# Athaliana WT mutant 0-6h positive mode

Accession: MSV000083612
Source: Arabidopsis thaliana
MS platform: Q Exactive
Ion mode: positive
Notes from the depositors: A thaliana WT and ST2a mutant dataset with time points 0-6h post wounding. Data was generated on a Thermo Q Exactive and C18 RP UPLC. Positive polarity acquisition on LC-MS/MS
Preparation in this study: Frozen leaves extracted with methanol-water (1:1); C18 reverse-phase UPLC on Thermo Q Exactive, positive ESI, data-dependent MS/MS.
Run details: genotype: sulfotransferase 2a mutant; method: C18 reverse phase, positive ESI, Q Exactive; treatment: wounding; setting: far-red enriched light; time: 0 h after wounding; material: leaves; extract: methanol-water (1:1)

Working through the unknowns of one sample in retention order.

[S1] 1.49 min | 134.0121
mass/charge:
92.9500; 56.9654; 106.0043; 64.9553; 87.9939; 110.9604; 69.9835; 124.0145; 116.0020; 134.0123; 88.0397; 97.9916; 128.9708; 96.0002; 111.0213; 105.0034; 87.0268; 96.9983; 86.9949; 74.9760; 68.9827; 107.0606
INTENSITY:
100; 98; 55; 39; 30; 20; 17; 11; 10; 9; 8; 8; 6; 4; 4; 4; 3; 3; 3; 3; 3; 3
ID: Likely calcium adduct ion: CaC3H7N2Na+.

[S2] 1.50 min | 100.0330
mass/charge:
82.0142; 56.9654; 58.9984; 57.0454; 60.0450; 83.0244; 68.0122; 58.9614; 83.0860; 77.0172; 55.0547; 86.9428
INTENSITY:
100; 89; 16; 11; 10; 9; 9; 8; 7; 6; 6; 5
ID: Low-mass fragments fit 55.0547 C4H7+.

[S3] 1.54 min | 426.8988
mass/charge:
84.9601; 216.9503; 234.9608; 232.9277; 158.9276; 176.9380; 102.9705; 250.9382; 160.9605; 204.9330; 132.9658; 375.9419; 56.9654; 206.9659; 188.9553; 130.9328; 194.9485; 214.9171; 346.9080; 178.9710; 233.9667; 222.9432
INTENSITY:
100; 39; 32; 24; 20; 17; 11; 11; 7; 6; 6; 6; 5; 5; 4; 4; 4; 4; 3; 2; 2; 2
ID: Likely inorganic or metal-containing ion.

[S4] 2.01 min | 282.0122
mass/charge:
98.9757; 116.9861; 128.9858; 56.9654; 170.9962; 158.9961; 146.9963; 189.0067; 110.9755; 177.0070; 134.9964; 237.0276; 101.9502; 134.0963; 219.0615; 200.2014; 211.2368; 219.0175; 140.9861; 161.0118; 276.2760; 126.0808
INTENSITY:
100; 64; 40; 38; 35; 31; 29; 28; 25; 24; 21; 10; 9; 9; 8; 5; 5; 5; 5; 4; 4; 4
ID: Likely calcium adduct ion: CaC6H12NO9+.

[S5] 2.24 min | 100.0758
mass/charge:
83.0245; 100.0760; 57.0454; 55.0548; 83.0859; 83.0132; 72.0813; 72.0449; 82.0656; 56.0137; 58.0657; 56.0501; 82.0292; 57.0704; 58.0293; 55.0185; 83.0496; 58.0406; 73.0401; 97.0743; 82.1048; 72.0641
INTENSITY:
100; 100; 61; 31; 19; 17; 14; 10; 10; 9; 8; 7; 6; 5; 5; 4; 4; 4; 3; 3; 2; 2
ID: Ion formula probably C5H10NO+.

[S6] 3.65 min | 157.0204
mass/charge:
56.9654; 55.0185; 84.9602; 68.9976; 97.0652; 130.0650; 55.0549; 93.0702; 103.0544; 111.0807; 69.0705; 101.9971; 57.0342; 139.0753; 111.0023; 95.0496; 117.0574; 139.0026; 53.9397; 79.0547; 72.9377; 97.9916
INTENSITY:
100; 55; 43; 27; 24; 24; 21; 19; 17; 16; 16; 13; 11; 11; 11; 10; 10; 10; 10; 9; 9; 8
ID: Low-mass fragments fit 95.0496 C6H7O+, 79.0547 C6H7+.

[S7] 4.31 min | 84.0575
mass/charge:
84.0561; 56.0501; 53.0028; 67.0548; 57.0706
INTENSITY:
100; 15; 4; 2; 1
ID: Likely formula C3H5N3 ([M+H]+, ion C3H6N3+).

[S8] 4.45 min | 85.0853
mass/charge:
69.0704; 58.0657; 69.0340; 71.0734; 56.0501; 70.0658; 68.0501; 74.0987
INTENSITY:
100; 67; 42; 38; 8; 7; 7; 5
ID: Not annotated.

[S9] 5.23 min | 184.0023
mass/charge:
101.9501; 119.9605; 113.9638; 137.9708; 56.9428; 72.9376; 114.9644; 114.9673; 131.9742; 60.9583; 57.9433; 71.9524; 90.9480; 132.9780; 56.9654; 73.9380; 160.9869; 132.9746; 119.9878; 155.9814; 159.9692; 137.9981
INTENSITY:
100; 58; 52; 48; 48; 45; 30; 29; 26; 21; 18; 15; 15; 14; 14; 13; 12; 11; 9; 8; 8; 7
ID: Likely inorganic or metal-containing ion.

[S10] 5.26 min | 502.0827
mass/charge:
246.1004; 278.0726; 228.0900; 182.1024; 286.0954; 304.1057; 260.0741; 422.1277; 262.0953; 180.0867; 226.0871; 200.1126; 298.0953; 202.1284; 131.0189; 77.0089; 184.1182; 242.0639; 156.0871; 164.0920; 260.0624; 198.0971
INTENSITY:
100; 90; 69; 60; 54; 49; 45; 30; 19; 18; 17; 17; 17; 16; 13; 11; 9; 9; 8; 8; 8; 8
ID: Neutral losses: SO3 to 422.1277.

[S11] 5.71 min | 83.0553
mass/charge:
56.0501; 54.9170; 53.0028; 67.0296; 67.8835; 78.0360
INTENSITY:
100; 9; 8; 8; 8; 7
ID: Unassigned.

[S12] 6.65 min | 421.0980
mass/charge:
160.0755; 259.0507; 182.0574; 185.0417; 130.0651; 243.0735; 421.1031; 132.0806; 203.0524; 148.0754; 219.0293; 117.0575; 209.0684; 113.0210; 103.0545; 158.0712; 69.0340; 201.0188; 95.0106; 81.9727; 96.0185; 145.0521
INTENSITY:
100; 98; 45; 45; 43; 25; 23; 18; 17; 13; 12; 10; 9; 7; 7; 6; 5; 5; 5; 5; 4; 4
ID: Candidate ion formulas, none certain: C17H17N4O9+ (score 0.40, explains 89%). Low-mass fragments fit 158.0712 C9H8N3+, 132.0806 C9H10N+, 130.0651 C9H8N+, 103.0545 C8H7+, 69.0340 C4H5O+. Commonly read as 130.0651 (indole methylene), though other structures fit.

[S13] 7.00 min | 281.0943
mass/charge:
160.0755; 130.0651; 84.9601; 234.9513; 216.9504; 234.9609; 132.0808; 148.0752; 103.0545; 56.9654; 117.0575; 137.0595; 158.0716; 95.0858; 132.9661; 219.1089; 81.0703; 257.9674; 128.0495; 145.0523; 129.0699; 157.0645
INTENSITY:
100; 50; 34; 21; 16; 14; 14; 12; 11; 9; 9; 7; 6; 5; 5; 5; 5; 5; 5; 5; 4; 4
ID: Ion formula probably C13H17N2O3S+.
Annotated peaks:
- 160.0755 = C10H10NO+
- 148.0752 = C9H10NO+
- 137.0595 = C8H9O2+
- 132.0808 = C9H10N+
- 130.0651 = C9H8N+
- 128.0495 = C9H6N+
- 103.0545 = C8H7+
- 95.0858 = C7H11+
- 81.0703 = C6H9+

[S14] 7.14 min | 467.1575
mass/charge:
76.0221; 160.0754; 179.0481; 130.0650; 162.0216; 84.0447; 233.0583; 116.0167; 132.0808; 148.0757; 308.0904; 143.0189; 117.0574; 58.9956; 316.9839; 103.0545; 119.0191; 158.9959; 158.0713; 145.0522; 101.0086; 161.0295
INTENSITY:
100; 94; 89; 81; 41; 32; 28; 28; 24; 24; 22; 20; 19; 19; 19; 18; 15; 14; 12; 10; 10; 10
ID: [M+H]+ of C20H26N4O7S; a weak lead is gammaGluCys(4MeOI3M)Gly, COc1cccc2[nH]cc(CSCC(NC(=O)CCC(N)C(=O)O)C(=O)NCC(=O)O)c12 or something close to it. Likely class: Carboxylic acids and derivatives.
Structure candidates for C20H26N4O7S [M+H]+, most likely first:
- gammaGluCys(4MeOI3M)Gly, COc1cccc2[nH]cc(CSCC(NC(=O)CCC(N)C(=O)O)C(=O)NCC(=O)O)c12: 51%
- something else: 49%
Annotated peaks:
- 160.0754 = C10H10NO+
- 158.9959 = C2H7O6S+
- 158.0713 = C9H8N3+
- 148.0757 = C9H10NO+
- 143.0189 = C2H7O7+
- 132.0808 = C9H10N+
- 130.0650 = C9H8N+
- 117.0574 = C8H7N+•
- 116.0167 = C4H6NOS+
- 103.0545 = C8H7+
- 84.0447 = C4H6NO+
- 76.0221 = C2H6NS+
- 58.9956 = C2H3S+

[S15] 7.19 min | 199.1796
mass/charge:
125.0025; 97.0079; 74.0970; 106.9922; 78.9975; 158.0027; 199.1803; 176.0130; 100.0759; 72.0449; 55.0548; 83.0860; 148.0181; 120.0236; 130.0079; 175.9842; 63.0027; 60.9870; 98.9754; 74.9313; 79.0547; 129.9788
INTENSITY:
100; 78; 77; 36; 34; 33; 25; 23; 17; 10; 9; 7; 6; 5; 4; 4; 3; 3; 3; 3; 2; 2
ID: Likely formula C11H22N2O ([M+H]+, ion C11H23N2O+). Much of the strong signal is not assigned to this ion.

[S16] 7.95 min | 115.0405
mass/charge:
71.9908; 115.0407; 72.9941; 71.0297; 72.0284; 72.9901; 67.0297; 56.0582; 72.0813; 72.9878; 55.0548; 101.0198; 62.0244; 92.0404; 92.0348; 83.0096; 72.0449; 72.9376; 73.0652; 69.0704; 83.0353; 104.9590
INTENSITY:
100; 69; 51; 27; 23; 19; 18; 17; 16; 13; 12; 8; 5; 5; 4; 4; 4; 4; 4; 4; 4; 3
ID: Composition C5H8NS+; not identified further. What was isolated is the M+1 isotope of that ion.

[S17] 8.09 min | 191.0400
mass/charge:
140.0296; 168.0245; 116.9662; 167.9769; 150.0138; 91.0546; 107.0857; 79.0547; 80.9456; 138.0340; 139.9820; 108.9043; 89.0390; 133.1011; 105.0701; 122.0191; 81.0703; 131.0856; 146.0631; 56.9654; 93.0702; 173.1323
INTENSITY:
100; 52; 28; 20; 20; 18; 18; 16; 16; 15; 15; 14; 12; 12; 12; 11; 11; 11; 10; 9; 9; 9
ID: No annotation.

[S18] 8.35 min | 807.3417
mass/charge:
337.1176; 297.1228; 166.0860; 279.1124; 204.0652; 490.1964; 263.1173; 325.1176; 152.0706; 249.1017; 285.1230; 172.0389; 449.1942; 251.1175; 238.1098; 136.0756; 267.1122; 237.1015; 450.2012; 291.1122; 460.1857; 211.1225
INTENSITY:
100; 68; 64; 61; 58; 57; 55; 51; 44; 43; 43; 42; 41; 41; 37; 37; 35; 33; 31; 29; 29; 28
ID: [M+H]+ of C41H50N4O13; a weak lead is C=CC1=C(C)C(Cc2[nH]c(C3c4[nH]c(Cc5[nH]c(C=O)c(C)c5CCOC5OC(CO)C(O)C(O)C5O)c(C)c4C(=O)C3C(=O)OC)c(CCC(=O)O)c2C)NC1=O or something close to it.
Structure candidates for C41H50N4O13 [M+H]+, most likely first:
- C=CC1=C(C)C(Cc2[nH]c(C3c4[nH]c(Cc5[nH]c(C=O)c(C)c5CCOC5OC(CO)C(O)C(O)C5O)c(C)c4C(=O)C3C(=O)OC)c(CCC(=O)O)c2C)NC1=O: 20%
- something else: 80%
Annotated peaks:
- 449.1942 = C22H29N2O8+
- 337.1176 = C19H17N2O4+
- 325.1176 = C18H17N2O4+
- 297.1228 = C17H17N2O3+
- 291.1122 = C18H15N2O2+
- 285.1230 = C16H17N2O3+
- 279.1124 = C17H15N2O2+
- 267.1122 = C16H15N2O2+
- 263.1173 = C17H15N2O+
- 251.1175 = C16H15N2O+
- 249.1017 = C16H13N2O+
- 238.1098 = C15H14N2O+•
- 211.1225 = C14H15N2+
- 204.0652 = C11H10NO3+
- 172.0389 = C10H6NO2+
- 166.0860 = C9H12NO2+
- 152.0706 = C8H10NO2+
- 136.0756 = C8H10NO+

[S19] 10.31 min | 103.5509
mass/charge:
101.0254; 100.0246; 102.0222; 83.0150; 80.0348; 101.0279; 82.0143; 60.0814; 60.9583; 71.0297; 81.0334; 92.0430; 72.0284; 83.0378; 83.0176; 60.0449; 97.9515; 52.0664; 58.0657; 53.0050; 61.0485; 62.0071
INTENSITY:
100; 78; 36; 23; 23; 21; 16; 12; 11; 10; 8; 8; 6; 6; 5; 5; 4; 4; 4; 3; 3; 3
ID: Unassigned.

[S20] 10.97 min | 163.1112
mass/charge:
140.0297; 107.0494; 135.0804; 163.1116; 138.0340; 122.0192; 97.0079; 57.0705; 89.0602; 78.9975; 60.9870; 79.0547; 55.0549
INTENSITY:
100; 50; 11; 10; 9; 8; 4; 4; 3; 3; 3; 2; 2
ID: Likely formula C11H14O ([M+H]+, ion C11H15O+).

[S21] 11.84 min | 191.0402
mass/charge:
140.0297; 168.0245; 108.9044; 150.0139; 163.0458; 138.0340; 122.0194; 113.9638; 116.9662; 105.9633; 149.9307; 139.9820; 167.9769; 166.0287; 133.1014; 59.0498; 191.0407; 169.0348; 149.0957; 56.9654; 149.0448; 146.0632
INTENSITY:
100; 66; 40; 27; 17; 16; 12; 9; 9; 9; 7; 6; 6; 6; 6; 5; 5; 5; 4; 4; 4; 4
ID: Neutral losses: CO to 163.0458.

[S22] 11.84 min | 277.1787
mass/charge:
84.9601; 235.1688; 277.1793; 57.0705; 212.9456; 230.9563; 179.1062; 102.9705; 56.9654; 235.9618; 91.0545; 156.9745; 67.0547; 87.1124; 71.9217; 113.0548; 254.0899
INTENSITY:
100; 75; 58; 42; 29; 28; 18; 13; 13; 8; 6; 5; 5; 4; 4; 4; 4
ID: Ion formula probably C17H25O3+. This spectrum alone may not be enough to confirm it.
